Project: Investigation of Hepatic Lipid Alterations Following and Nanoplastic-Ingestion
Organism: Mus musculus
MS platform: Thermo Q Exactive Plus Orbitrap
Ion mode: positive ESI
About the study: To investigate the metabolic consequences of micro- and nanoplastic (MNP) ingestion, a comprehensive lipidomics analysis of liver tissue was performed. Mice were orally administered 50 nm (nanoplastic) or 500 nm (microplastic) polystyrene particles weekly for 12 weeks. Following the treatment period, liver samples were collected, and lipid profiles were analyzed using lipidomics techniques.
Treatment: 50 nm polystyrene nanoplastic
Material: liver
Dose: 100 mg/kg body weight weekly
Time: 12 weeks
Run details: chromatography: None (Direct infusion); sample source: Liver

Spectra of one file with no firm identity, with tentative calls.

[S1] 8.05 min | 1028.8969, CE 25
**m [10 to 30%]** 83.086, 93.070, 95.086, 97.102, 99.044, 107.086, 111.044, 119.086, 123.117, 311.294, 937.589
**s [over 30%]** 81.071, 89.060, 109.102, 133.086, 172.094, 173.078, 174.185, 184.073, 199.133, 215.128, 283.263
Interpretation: Fragments with one fitting formula: 111.044 C6H7O2+, 109.102 C8H13+, 107.086 C8H11+, 97.102 C7H13+, 95.086 C7H11+, 89.060 C4H9O2+, 83.086 C6H11+, 81.071 C6H9+. Often a marker: 89.060 (polyethylene glycol unit); isomers are possible.

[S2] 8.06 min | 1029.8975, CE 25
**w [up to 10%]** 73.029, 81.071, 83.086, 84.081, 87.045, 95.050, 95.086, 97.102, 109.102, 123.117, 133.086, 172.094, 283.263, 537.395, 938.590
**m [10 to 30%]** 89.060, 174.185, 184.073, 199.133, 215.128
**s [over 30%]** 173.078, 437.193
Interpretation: Fragments with one fitting formula: 109.102 C8H13+, 97.102 C7H13+, 95.086 C7H11+, 95.050 C6H7O+, 89.060 C4H9O2+, 87.045 C4H7O2+, 81.071 C6H9+, 73.029 C3H5O2+.

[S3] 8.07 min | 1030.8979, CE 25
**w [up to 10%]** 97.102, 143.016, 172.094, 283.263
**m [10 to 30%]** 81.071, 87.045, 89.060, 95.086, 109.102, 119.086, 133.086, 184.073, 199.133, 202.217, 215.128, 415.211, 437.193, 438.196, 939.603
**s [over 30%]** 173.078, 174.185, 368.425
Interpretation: Fragments with one fitting formula: 109.102 C8H13+, 97.102 C7H13+, 95.086 C7H11+, 89.060 C4H9O2+, 87.045 C4H7O2+, 81.071 C6H9+. Often a marker: 89.060 (polyethylene glycol unit); isomers are possible.

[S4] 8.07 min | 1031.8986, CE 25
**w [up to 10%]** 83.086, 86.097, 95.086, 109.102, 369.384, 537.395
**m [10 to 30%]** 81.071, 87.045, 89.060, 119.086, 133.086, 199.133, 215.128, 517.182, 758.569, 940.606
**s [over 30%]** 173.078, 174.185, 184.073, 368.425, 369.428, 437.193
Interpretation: Fragments with one fitting formula: 109.102 C8H13+, 95.086 C7H11+, 89.060 C4H9O2+, 87.045 C4H7O2+, 86.097 C5H12N+, 83.086 C6H11+, 81.071 C6H9+. Often a marker: 89.060 (polyethylene glycol unit); isomers are possible.

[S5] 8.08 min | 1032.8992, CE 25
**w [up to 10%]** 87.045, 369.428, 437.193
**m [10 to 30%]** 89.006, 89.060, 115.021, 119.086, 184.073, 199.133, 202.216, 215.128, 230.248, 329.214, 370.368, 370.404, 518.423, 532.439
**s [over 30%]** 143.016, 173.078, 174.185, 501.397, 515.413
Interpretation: Fragments with one fitting formula: 89.060 C4H9O2+, 87.045 C4H7O2+.

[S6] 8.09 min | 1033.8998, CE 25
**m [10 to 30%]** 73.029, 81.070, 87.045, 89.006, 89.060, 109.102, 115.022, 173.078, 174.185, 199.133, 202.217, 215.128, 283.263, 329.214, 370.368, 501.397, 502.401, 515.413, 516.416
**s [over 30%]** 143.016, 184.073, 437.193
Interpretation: Fragments with one fitting formula: 109.102 C8H13+, 89.060 C4H9O2+, 87.045 C4H7O2+, 81.070 C6H9+, 73.029 C3H5O2+. Often a marker: 89.060 (polyethylene glycol unit); isomers are possible.

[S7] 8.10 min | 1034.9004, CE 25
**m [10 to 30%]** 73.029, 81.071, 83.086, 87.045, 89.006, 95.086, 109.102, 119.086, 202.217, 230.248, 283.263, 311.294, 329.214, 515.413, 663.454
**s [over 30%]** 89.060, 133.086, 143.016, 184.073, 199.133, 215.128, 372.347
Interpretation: Fragments with one fitting formula: 109.102 C8H13+, 95.086 C7H11+, 89.060 C4H9O2+, 87.045 C4H7O2+, 83.086 C6H11+, 81.071 C6H9+, 73.029 C3H5O2+. Often a marker: 89.060 (polyethylene glycol unit); isomers are possible.

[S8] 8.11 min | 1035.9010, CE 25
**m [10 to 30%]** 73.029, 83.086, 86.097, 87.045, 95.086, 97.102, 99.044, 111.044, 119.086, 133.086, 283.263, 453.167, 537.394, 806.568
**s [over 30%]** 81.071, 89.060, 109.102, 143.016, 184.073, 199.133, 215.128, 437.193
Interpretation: Fragments with one fitting formula: 109.102 C8H13+, 99.044 C5H7O2+, 95.086 C7H11+, 89.060 C4H9O2+, 87.045 C4H7O2+, 86.097 C5H12N+, 81.071 C6H9+, 73.029 C3H5O2+. Often a marker: 89.060 (polyethylene glycol unit); isomers are possible.

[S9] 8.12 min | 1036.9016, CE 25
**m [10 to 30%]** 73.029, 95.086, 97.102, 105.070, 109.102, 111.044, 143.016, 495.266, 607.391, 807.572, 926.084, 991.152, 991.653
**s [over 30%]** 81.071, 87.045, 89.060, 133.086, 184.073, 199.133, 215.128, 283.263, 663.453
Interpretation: Fragments with one fitting formula: 111.044 C6H7O2+, 109.102 C8H13+, 105.070 C8H9+, 97.102 C7H13+, 95.086 C7H11+, 89.060 C4H9O2+, 87.045 C4H7O2+, 81.071 C6H9+. Often a marker: 89.060 (polyethylene glycol unit); isomers are possible.

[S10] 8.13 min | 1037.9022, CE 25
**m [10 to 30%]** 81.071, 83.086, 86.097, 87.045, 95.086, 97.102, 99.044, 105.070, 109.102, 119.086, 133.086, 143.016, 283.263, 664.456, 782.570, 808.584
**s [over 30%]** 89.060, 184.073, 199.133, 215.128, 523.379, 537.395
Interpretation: Fragments with one fitting formula: 109.102 C8H13+, 105.070 C8H9+, 97.102 C7H13+, 95.086 C7H11+, 89.060 C4H9O2+, 87.045 C4H7O2+, 86.097 C5H12N+, 81.071 C6H9+. Often a marker: 89.060 (polyethylene glycol unit); isomers are possible.

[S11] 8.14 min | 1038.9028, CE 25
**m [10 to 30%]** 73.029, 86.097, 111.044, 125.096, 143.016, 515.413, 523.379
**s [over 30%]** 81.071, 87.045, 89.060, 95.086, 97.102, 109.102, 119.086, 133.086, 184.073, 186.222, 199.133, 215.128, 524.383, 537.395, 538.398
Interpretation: Fragments with one fitting formula: 111.044 C6H7O2+, 109.102 C8H13+, 97.102 C7H13+, 95.086 C7H11+, 89.060 C4H9O2+, 87.045 C4H7O2+, 86.097 C5H12N+, 81.071 C6H9+. Often a marker: 89.060 (polyethylene glycol unit); isomers are possible.

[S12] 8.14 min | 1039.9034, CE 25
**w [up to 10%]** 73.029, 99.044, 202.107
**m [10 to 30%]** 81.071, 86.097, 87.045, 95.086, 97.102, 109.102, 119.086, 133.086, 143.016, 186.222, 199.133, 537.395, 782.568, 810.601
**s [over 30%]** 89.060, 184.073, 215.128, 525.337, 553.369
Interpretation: Fragments with one fitting formula: 109.102 C8H13+, 99.044 C5H7O2+, 97.102 C7H13+, 95.086 C7H11+, 89.060 C4H9O2+, 87.045 C4H7O2+, 86.097 C5H12N+, 81.071 C6H9+. Often a marker: 89.060 (polyethylene glycol unit); isomers are possible.

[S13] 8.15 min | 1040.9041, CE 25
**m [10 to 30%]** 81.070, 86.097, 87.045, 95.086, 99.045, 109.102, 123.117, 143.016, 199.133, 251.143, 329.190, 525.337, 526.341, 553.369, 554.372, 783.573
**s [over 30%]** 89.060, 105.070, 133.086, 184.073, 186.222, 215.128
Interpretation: Fragments with one fitting formula: 109.102 C8H13+, 105.070 C8H9+, 99.045 C5H7O2+, 95.086 C7H11+, 89.060 C4H9O2+, 87.045 C4H7O2+, 86.097 C5H12N+, 81.070 C6H9+. Often a marker: 89.060 (polyethylene glycol unit); isomers are possible.

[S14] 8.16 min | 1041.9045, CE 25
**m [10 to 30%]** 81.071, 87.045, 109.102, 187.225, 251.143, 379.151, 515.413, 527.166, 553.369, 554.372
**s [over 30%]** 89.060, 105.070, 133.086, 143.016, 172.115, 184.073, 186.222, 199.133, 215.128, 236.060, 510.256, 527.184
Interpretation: Fragments with one fitting formula: 109.102 C8H13+, 105.070 C8H9+, 89.060 C4H9O2+, 87.045 C4H7O2+, 81.071 C6H9+. Often a marker: 89.060 (polyethylene glycol unit); isomers are possible.

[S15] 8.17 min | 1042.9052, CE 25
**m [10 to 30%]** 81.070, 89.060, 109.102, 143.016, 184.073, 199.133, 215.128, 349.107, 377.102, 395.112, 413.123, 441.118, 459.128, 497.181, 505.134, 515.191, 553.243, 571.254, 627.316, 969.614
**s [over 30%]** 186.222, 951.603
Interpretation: Fragments with one fitting formula: 109.102 C8H13+, 89.060 C4H9O2+, 81.070 C6H9+. Often a marker: 89.060 (polyethylene glycol unit); isomers are possible.

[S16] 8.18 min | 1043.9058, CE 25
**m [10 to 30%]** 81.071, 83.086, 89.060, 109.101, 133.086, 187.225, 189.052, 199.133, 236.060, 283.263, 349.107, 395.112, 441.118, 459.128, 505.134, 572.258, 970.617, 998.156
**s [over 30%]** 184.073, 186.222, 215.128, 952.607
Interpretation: Fragments with one fitting formula: 109.101 C8H13+, 89.060 C4H9O2+, 83.086 C6H11+, 81.071 C6H9+. Often a marker: 89.060 (polyethylene glycol unit); isomers are possible.

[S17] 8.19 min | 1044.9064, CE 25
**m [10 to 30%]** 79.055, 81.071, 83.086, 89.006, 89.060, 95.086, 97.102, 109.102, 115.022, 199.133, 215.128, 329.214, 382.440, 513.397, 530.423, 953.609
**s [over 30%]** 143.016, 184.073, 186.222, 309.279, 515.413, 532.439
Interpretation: Fragments with one fitting formula: 109.102 C8H13+, 97.102 C7H13+, 95.086 C7H11+, 89.060 C4H9O2+, 83.086 C6H11+, 81.071 C6H9+, 79.055 C6H7+. Often a marker: 89.060 (polyethylene glycol unit); isomers are possible.

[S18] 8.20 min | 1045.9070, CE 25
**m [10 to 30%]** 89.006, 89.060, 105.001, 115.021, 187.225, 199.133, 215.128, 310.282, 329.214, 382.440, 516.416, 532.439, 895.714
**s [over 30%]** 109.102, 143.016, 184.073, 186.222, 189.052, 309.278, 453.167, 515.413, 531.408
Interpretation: Fragments with one fitting formula: 109.102 C8H13+, 89.060 C4H9O2+. Often a marker: 89.060 (polyethylene glycol unit); isomers are possible.

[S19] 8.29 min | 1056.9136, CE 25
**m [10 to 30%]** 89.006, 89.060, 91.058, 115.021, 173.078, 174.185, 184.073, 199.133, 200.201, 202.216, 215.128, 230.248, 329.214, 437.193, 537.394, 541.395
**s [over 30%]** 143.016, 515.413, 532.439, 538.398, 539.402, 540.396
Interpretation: Fragments with one fitting formula: 89.060 C4H9O2+. Often a marker: 89.060 (polyethylene glycol unit); isomers are possible.

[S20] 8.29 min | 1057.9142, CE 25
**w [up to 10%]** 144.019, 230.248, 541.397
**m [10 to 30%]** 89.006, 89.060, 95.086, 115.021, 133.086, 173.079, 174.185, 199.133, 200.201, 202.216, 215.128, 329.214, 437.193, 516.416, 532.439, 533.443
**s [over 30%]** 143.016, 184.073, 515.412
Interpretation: Fragments with one fitting formula: 95.086 C7H11+, 89.060 C4H9O2+. Often a marker: 89.060 (polyethylene glycol unit); isomers are possible.

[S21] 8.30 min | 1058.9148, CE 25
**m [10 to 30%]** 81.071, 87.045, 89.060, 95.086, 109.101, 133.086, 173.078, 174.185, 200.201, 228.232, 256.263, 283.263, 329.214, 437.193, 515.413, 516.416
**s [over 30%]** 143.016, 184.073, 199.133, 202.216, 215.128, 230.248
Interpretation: Fragments with one fitting formula: 109.101 C8H13+, 95.086 C7H11+, 89.060 C4H9O2+, 87.045 C4H7O2+, 81.071 C6H9+. Often a marker: 89.060 (polyethylene glycol unit); isomers are possible.

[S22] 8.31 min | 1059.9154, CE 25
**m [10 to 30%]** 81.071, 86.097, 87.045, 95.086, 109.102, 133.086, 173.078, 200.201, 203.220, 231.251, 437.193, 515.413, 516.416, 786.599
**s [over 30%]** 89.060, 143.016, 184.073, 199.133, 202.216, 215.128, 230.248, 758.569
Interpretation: Fragments with one fitting formula: 109.102 C8H13+, 95.086 C7H11+, 89.060 C4H9O2+, 87.045 C4H7O2+, 86.097 C5H12N+, 81.071 C6H9+. Often a marker: 89.060 (polyethylene glycol unit); isomers are possible.
